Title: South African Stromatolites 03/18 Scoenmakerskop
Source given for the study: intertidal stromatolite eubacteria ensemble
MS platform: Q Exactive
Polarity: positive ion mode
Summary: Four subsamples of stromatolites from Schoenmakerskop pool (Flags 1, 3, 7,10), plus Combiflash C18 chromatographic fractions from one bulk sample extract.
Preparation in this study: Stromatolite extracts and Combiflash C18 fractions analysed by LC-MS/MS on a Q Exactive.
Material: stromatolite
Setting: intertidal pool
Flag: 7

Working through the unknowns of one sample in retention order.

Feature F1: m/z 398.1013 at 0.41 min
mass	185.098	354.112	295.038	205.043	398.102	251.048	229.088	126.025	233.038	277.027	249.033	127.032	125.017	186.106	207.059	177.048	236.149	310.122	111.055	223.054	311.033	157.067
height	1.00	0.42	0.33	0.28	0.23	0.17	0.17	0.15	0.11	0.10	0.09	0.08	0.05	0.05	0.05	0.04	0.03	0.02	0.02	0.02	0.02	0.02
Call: Candidate ion formulas, none certain: C16H20N3O7S+ 0.44. Losses from the precursor: CO2 to 354.112.

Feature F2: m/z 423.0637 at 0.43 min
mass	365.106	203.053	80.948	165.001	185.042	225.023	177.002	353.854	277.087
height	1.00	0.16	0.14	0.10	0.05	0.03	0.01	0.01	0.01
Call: Reads as metal adduct ion.

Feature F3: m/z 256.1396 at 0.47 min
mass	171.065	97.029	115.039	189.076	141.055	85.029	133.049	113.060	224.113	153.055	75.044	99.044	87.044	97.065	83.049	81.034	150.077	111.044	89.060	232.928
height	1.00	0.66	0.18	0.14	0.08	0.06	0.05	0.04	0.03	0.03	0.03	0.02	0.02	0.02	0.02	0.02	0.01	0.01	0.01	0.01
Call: Likely formula C9H18O7 ([M+NH4]+, ion C9H22NO7+).
Peak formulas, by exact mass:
189.076: C8H13O5+ (CH9NO2 lost)
171.065: C8H11O4+ (CH11NO3 lost)
141.055: C7H9O3+
133.049: C5H9O4+
115.039: C5H7O3+
97.029: C5H5O2+
85.029: C4H5O2+

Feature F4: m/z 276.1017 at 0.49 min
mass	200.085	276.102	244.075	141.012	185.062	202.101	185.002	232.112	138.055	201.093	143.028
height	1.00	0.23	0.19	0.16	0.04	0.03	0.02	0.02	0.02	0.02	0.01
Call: Candidate ion formulas, none certain: C10H18N3O4S+ 0.84. Top candidate: [M+H]+ of C10H17N3O4S. If C10H18N3O4S+: fragment formulas: 244.075 C9H14N3O3S+, 200.085 C8H14N3OS+, 141.012 C5H5N2OS+. Losses from the precursor: CH4O to 244.075.

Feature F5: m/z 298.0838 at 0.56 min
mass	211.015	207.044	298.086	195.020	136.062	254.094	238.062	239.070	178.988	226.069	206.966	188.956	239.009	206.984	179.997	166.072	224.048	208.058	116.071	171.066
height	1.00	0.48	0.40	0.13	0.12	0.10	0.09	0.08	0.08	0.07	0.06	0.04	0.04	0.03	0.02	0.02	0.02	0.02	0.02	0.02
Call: Best ion formula, uncertain: C10H17N3NaO4S+. This ion alone may not settle the call.
Peak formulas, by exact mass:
298.086: C10H17N3NaO4S+ precursor
254.094: C9H17N3NaO2S+ (CO2 lost)
238.062: C8H13N3NaO2S+ (C2H4O2 lost)
211.015: C6H8N2NaO3S+ (C4H9NO lost)
207.044: C6H11N2O4S+ (C4H6NNa lost)
195.020: C6H8N2NaO2S+
178.988: C5H4N2NaO2S+

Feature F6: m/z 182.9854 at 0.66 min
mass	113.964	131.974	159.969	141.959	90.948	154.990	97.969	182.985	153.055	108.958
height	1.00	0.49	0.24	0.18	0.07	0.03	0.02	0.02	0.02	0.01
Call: Reads as inorganic or metal-containing ion.

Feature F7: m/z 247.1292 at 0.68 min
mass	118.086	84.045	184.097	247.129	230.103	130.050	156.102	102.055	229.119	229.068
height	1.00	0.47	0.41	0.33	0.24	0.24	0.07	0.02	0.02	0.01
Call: [M+H]+ of C10H18N2O5, probably gamma-glutamylvaline, CC(C)C(NC(=O)CCC(N)C(=O)O)C(=O)O. Likely class: Carboxylic acids and derivatives.
Peak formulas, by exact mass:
247.129: C10H19N2O5+ precursor
230.103: C10H16NO5+ (NH3 lost)
184.097: C9H14NO3+ (CH5NO2 lost)
156.102: C8H14NO2+ (C2H5NO3 lost)
130.050: C5H8NO3+ from *C(=O)CCC(N)C(=O)O
118.086: C5H12NO2+ from *NC(C(=O)O)C(C)C
84.045: C4H6NO+
Structure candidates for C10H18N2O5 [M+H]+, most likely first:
gamma-glutamylvaline, CC(C)C(NC(=O)CCC(N)C(=O)O)C(=O)O (0.72)
2-amino-5-[[(1S)-1-carboxybutyl]amino]-5-oxopentanoic acid, CCCC(NC(=O)CCC(N)C(=O)O)C(=O)O (0.08)
other (0.20)

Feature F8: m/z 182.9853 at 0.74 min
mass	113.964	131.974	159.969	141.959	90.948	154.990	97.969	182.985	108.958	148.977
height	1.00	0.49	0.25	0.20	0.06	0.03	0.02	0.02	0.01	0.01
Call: Reads as inorganic or metal-containing ion.

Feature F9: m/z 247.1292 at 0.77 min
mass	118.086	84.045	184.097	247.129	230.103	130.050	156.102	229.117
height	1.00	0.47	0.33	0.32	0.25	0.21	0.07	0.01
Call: [M+H]+ of C10H18N2O5, probably gamma-glutamylvaline, CC(C)C(NC(=O)CCC(N)C(=O)O)C(=O)O. Likely class: Carboxylic acids and derivatives.
Peak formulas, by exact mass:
247.129: C10H19N2O5+ precursor
230.103: C10H16NO5+ (NH3 lost)
184.097: C9H14NO3+ (CH5NO2 lost)
156.102: C8H14NO2+ (C2H5NO3 lost)
130.050: C5H8NO3+ from *C(=O)CCC(N)C(=O)O
118.086: C5H12NO2+ from *NC(C(=O)O)C(C)C
84.045: C4H6NO+
Structure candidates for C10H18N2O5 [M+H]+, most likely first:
gamma-glutamylvaline, CC(C)C(NC(=O)CCC(N)C(=O)O)C(=O)O (0.72)
2-amino-5-[[(1S)-1-carboxybutyl]amino]-5-oxopentanoic acid, CCCC(NC(=O)CCC(N)C(=O)O)C(=O)O (0.08)
other (0.20)

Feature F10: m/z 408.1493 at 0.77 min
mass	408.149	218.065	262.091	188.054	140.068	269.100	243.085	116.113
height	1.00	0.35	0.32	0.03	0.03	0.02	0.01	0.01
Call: Losses from the precursor: C6H10O4 to 262.091.

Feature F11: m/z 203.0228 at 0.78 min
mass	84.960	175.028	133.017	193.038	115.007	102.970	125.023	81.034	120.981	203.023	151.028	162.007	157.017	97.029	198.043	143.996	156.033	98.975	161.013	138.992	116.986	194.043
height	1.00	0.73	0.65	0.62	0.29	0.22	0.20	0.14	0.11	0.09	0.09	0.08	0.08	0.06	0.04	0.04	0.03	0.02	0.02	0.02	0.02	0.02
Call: Probably not a sample metabolite as such: calcium adduct ion, CaC6H11O5+.

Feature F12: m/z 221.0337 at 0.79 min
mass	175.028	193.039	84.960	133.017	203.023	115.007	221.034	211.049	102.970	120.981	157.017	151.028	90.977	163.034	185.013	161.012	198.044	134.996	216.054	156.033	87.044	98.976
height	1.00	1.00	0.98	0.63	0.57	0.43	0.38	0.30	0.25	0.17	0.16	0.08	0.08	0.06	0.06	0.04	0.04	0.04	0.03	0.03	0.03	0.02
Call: Probably not a sample metabolite as such: calcium adduct ion, CaC6H13O6+.

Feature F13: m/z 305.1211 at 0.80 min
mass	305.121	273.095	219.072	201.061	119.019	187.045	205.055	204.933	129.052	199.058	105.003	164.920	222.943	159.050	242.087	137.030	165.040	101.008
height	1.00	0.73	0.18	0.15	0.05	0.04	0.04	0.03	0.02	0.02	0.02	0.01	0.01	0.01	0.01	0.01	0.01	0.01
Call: Candidate ion formulas, none certain: C11H22NaO8+ 0.16. Losses from the precursor: CH4O to 273.095.

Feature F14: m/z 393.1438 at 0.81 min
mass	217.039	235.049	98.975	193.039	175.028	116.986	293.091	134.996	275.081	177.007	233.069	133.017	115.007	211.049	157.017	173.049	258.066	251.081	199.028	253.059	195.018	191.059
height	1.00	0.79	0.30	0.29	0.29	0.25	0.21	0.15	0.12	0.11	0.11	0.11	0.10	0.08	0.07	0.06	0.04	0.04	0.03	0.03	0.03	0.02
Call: Probably not a sample metabolite as such: calcium adduct ion, CaC15H29O9+.

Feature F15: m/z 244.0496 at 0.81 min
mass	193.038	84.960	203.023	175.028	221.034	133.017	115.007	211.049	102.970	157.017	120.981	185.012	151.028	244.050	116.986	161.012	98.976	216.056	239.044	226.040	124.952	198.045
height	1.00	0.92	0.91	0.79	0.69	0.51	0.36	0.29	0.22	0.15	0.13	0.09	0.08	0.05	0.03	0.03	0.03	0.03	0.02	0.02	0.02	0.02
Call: Probably not a sample metabolite as such: calcium adduct ion, CaC8H14NO5+.
